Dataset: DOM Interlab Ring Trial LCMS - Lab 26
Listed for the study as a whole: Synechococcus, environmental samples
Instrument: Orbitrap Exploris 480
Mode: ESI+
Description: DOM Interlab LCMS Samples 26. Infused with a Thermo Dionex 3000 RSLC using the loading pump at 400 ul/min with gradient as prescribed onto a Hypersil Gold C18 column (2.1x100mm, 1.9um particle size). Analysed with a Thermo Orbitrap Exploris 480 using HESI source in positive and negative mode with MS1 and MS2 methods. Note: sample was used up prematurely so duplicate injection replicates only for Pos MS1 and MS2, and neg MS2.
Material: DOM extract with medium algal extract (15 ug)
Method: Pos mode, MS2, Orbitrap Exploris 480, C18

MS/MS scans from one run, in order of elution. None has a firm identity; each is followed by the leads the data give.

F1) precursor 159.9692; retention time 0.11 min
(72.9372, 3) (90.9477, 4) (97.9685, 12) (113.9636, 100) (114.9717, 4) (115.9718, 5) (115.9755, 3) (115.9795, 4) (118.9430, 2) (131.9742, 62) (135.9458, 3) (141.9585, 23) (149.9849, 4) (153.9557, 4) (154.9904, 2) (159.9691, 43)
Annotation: Reads as inorganic or metal-containing ion. Estimated probability 0.80.

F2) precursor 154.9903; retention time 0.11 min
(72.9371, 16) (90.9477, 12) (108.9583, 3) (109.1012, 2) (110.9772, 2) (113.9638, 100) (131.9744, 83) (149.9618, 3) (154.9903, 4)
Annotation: Reads as inorganic or metal-containing ion. Estimated probability 0.80.

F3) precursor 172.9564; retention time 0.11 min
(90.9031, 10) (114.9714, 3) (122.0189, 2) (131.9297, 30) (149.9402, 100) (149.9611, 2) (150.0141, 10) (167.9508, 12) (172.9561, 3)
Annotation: Reads as inorganic or metal-containing ion. Estimated probability 0.80.

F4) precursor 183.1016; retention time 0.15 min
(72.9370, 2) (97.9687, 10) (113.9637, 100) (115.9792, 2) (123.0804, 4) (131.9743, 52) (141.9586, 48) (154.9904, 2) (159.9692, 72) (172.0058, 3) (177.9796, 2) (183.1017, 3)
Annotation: Reads as inorganic or metal-containing ion. Estimated probability 0.80.

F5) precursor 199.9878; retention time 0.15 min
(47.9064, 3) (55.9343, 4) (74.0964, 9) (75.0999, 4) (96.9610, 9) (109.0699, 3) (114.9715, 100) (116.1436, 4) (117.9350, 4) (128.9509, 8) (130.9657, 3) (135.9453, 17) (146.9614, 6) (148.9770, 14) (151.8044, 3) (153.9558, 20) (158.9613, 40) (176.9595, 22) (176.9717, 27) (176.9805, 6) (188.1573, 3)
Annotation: Reads as inorganic or metal-containing ion. Estimated probability 0.80.

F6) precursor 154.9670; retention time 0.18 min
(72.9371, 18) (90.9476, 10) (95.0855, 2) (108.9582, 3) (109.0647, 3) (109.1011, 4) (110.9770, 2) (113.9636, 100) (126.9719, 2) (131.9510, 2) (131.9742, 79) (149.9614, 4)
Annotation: Reads as inorganic or metal-containing ion. Estimated probability 0.80.

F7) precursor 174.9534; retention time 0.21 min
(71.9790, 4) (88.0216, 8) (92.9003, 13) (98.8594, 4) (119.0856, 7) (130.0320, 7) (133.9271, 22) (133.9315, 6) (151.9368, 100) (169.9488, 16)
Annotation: Reads as inorganic or metal-containing ion. Estimated probability 0.80.

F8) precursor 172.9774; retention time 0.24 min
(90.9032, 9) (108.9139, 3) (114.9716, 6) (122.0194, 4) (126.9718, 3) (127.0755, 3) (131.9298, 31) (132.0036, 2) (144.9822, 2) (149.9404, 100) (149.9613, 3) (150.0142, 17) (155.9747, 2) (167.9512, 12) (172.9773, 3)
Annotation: Reads as inorganic or metal-containing ion. Estimated probability 0.80.

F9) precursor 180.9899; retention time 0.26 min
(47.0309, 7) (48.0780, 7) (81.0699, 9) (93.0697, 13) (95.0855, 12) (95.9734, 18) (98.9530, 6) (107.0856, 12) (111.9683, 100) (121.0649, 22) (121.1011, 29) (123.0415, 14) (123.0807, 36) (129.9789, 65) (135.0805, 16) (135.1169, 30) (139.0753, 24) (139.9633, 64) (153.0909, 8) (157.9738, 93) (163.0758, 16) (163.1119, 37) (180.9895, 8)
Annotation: No formula scored well. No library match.

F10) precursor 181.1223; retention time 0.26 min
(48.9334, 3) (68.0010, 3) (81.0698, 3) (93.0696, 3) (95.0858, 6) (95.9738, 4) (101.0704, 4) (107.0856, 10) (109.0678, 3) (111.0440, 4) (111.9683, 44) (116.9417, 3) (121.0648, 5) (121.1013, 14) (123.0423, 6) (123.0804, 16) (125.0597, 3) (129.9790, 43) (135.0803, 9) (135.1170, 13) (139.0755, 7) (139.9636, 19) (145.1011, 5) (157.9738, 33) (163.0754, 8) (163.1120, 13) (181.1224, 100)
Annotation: Likely formula C11H16O2 ([M+H]+, ion C11H17O2+).

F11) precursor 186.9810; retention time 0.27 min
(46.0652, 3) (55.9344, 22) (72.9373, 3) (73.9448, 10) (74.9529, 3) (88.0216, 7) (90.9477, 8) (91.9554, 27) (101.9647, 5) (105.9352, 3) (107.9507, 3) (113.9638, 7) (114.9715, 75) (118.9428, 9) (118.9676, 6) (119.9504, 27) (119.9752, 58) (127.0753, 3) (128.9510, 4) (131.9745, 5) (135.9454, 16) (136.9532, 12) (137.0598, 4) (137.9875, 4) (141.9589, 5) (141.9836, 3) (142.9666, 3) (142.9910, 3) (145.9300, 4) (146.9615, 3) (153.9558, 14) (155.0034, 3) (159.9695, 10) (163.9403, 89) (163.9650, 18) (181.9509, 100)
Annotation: Reads as inorganic or metal-containing ion. Estimated probability 0.80.

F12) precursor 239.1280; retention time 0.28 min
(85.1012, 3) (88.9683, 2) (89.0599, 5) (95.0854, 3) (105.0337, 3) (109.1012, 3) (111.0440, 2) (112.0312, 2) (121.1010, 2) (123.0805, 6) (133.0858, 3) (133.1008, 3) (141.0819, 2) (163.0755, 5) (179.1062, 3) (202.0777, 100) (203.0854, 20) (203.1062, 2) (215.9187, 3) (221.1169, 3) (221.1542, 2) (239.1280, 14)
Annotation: Ion formula probably C13H19O4+. The call may need more than this one scan. Much of the strong signal is not assigned to this ion.

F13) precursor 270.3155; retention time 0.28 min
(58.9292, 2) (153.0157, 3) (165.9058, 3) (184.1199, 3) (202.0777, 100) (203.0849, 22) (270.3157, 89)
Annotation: Ion formula probably C18H40N+. Much of the strong signal is not assigned to this ion.

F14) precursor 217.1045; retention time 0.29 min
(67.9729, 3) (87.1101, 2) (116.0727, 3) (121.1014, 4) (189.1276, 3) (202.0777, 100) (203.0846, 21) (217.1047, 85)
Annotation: Reads as inorganic or metal-containing ion. A better scan would help confirm this. Estimated probability 0.77.

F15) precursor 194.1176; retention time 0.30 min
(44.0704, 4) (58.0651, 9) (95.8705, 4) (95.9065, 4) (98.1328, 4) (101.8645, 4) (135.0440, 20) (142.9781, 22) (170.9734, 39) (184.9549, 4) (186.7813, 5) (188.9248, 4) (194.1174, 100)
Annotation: Ion formula probably C11H16NO2+.

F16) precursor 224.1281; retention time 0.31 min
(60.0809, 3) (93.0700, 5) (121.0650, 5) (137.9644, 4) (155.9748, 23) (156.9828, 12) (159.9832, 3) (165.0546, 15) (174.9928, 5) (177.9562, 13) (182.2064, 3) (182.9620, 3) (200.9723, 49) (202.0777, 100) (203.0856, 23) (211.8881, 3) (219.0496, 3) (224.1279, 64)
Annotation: Ion formula probably C12H18NO3+. The call may need more than this one scan. Much of the strong signal is not assigned to this ion.
